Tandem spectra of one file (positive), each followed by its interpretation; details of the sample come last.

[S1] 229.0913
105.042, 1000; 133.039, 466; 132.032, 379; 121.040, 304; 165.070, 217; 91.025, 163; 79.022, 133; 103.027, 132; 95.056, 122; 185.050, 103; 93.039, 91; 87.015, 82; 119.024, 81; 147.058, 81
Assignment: Not annotated. tR 2.4 min.

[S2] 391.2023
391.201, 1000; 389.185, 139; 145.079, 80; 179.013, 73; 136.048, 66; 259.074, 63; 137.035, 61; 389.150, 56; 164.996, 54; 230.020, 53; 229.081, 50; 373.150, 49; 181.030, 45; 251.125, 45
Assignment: Best ion formula, uncertain: C24H27N2O3+. Another ion of the same compound would help confirm this. tR 2.8 min.

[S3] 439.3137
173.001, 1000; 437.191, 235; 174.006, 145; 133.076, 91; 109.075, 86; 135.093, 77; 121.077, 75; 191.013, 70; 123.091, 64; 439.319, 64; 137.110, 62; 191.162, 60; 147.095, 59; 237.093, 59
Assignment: By mass alone: 121.077 C7H9N2+. tR 7.3 min.

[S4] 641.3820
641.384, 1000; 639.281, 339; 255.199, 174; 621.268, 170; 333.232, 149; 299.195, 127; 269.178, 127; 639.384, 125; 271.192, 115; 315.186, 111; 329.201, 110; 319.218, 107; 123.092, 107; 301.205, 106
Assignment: By mass alone: 123.092 C7H11N2+. tR 5.7 min.

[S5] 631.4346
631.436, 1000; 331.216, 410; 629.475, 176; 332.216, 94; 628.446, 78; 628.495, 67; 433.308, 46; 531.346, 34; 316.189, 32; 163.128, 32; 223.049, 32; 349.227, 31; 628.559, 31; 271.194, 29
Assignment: Not annotated. tR 7.4 min.

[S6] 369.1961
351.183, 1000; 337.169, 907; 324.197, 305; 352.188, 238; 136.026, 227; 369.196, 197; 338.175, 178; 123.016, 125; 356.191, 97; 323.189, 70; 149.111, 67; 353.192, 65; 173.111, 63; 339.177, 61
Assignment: Neutral losses: CH4O to 337.169. tR 5.5 min.

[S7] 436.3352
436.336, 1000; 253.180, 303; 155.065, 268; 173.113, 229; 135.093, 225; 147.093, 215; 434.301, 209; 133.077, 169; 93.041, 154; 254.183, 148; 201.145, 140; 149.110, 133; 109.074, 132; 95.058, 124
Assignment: Unassigned. tR 6.1 min.

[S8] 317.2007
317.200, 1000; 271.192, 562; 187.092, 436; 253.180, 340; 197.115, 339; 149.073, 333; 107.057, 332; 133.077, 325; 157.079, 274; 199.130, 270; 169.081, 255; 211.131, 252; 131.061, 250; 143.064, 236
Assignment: By mass alone: 131.061 C8H7N2+. tR 6.3 min.

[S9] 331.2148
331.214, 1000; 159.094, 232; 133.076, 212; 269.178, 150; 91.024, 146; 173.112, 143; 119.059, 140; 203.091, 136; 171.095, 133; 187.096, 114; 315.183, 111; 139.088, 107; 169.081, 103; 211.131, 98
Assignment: No annotation. tR 5.8 min.

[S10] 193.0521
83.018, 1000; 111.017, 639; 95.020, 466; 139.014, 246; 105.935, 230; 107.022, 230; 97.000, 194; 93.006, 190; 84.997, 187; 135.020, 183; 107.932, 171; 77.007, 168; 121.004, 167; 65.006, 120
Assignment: No confident match or formula. tR 0.3 min.

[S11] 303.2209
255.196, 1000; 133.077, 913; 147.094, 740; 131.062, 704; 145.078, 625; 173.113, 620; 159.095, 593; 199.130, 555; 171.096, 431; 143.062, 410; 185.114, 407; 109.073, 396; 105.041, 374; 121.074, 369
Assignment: Unassigned. tR 5.3 min.

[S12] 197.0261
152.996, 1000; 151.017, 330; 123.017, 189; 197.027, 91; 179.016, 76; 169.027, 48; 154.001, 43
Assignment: Probably not a sample metabolite as such: iron adduct ion, FeC8H13O2+. tR 2.3 min.

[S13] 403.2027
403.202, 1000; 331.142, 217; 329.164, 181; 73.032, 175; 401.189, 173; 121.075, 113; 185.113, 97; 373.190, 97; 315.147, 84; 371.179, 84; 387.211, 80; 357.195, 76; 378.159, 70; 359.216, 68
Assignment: Best ion formula, uncertain: C25H27N2O3+. tR 4.1 min.

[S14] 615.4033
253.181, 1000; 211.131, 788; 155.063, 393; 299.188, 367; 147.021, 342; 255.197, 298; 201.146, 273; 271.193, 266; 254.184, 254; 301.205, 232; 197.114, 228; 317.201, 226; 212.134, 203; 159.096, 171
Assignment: Not annotated. tR 5.8 min.

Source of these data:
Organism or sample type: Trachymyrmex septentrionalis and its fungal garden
MS platform: impact HD
Run details: material: fungus garden; extract: dichloromethane:methanol 2:1; latitude and longitude as deposited: 34.61 N, 78.62 W
Dataset: Trachymyrmex septentrionalis fungus gardens - NJ2017-NC2019
Keywords: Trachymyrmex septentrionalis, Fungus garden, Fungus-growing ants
